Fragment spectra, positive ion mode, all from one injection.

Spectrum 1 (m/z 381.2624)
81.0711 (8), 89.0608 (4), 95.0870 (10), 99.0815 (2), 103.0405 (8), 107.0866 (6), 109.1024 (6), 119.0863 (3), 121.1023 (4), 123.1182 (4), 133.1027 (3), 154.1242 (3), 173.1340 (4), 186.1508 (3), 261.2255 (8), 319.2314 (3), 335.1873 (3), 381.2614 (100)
Low-mass fragments fit 121.1023 C9H13+, 119.0863 C9H11+, 107.0866 C8H11+, 99.0815 C6H11O+, 89.0608 C4H9O2+. Commonly read as 89.0608 (polyethylene glycol unit), though other structures fit. RT 302 s.

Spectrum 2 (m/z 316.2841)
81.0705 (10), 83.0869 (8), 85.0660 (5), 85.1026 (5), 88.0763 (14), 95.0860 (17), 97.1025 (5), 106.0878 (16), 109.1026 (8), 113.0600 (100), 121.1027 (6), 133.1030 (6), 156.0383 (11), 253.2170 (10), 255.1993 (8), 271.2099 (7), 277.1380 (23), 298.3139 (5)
The ion is C18H38NO3+. A better scan would help confirm this. Estimated probability 0.98. RT 305 s.

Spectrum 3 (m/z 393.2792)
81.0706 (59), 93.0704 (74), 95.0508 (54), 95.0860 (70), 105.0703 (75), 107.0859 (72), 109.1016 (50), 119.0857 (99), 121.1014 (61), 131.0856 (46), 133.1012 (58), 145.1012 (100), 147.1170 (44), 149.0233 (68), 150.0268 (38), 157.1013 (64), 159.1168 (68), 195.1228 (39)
Ion C27H37O2+, likely [M+H]+ of C27H36O2; structure open. Estimated probability 0.74. RT 335 s.
Ranked candidates for C27H36O2 [M+H]+: 0.37 3-hydroxy-10'-apo-alpha-carotenal, CC(C=CC=O)=CC=CC=C(C)C=CC=C(C)C=CC1C(C)=CC(O)CC1(C)C; 0.63 none of these

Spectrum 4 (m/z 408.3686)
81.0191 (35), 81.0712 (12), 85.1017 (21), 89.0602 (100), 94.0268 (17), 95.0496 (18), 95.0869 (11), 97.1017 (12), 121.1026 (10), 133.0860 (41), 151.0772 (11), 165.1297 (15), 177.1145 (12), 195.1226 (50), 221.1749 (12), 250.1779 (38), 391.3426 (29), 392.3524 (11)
Ion formula probably C22H50NO5+. Estimated probability 0.59. RT 348 s.
Ranked candidates for C22H46O5 [M+NH4]+: 0.31 2-[2-[2-(2-tetradecoxyethoxy)ethoxy]ethoxy]ethanol, CCCCCCCCCCCCCCOCCOCCOCCOCCO; 0.69 none of these

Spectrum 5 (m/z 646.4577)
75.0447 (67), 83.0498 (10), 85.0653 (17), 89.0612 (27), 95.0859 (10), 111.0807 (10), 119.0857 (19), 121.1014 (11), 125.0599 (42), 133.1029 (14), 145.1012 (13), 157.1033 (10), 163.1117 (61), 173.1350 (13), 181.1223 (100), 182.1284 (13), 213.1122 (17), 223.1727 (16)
Low-mass fragments fit 145.1012 C11H13+, 121.1014 C9H13+, 119.0857 C9H11+, 85.0653 C5H9O+, 75.0447 C3H7O2+. RT 349 s.

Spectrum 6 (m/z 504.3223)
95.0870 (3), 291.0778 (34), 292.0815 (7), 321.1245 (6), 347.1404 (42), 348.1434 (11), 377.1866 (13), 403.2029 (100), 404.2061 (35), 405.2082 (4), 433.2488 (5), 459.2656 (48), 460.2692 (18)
Candidate ion formulas, none certain: C31H42N3O3+ (score 0.10, explains 59%). Mass differences fit C2H7N to 459.2656. RT 351 s.

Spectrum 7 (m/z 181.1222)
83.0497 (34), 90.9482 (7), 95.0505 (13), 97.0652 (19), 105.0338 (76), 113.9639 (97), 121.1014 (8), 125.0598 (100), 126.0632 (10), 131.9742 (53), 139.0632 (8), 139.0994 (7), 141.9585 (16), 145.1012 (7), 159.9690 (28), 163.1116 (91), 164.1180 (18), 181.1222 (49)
Ion C11H17O2+, likely [M+H]+ of C11H16O2; structure open. RT 352 s.

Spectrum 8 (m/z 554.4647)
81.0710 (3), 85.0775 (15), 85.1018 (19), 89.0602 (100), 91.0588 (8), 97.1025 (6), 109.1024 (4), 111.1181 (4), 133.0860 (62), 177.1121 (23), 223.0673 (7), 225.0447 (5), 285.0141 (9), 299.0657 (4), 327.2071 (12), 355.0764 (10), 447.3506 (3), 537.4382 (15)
Ion C29H64NO8+, likely [M+NH4]+ of C29H60O8; structure open. A better scan would help confirm this. Estimated probability 0.84. RT 353 s.
Ranked candidates for C29H60O8 [M+NH4]+: 0.33 CCCCCCCCCCCCCCCOCCOCCOCCOCCOCCOCCOCCO; 0.03 CC(C)CCCC(C)CCCC(C)CCOCCOCCOCCOCCOCCOCCOCCO; 0.64 none of these

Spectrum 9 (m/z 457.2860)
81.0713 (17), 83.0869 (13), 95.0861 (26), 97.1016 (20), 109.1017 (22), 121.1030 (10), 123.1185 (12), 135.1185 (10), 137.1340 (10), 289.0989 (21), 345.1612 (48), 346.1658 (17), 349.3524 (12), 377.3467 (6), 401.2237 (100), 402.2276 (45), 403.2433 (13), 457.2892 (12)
Ion formula probably C28H42O3P+. A better scan would help confirm this. Estimated probability 0.69. RT 354 s.
Ranked candidates for C28H41O3P [M+H]+: 0.17 CC(C)(C)c1cc(C(C)(C)C)c2op(O)oc3c(C(C)(C)C)cc(C(C)(C)C)cc3c2c1; 0.83 none of these

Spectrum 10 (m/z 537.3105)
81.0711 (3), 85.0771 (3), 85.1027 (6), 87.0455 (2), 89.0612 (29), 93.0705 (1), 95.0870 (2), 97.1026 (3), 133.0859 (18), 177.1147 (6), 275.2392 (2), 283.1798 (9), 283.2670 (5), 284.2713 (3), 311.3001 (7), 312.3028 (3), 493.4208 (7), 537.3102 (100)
Ion formula probably C31H47NaO4P+. This ion alone may not settle the call. RT 358 s.

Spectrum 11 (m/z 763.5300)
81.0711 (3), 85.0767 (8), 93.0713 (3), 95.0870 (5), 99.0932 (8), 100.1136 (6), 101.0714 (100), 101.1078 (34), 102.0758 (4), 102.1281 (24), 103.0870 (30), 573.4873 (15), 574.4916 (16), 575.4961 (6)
Low-mass fragments fit 103.0870 C4H11N2O+, 102.1281 C6H16N+, 101.1078 C5H13N2+, 101.0714 C4H9N2O+, 85.0767 C4H9N2+. RT 358 s.

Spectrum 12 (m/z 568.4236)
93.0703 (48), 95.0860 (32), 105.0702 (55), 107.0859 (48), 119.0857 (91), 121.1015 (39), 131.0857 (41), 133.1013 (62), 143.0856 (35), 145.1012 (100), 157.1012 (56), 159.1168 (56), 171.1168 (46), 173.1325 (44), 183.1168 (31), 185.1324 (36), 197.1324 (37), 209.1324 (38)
Candidate ion formulas, none certain: C32H58NO7+ (score 0.12, explains 96%). Low-mass fragments fit 159.1168 C12H15+, 157.1012 C12H13+, 145.1012 C11H13+, 133.1013 C10H13+, 119.0857 C9H11+. RT 359 s.

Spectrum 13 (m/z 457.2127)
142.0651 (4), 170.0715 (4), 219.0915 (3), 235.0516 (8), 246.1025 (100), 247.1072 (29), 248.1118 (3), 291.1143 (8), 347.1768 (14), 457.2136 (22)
Tentatively Sudan Black B, CC1(C)Nc2cccc3c(N=Nc4ccc(N=Nc5ccccc5)c5ccccc45)ccc(c23)N1 (C29H24N6, [M+H]+). Estimated probability 0.66. RT 362 s.
Ranked candidates for C29H24N6 [M+H]+: 0.66 Sudan Black B, CC1(C)Nc2cccc3c(N=Nc4ccc(N=Nc5ccccc5)c5ccccc45)ccc(c23)N1; 0.08 CC1(C)Nc2cccc3ccc(N=Nc4ccc(N=Nc5ccccc5)c5ccccc45)c(c23)N1; 0.26 none of these

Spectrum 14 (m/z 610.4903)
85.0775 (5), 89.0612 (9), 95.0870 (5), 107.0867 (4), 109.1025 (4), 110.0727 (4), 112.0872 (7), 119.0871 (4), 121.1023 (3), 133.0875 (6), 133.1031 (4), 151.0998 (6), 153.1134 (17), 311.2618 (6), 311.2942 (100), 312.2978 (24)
Tentatively CCCCCCCCCCCCCCCCCC(=O)OCCOCCOCCOCCOCCOCCOCCO or a related isomer (C32H64O9, [M+NH4]+). A better scan would help confirm this. Estimated probability 0.62. RT 363 s.
Ranked candidates for C32H64O9 [M+NH4]+: 0.62 CCCCCCCCCCCCCCCCCC(=O)OCCOCCOCCOCCOCCOCCOCCO; 0.38 none of these

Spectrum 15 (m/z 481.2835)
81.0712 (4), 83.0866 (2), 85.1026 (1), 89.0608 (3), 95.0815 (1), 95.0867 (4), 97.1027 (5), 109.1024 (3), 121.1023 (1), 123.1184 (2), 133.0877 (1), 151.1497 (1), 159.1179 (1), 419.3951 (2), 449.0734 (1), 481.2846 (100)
The ion is C28H43NaO3P+. This ion alone may not settle the call. RT 365 s.

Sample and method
Source: Zea mays
Mass spectrometer: Q-Exactive
Method: Q-Exactive LC-MS/MS
Health: healthy
Title: 3D-Maize I
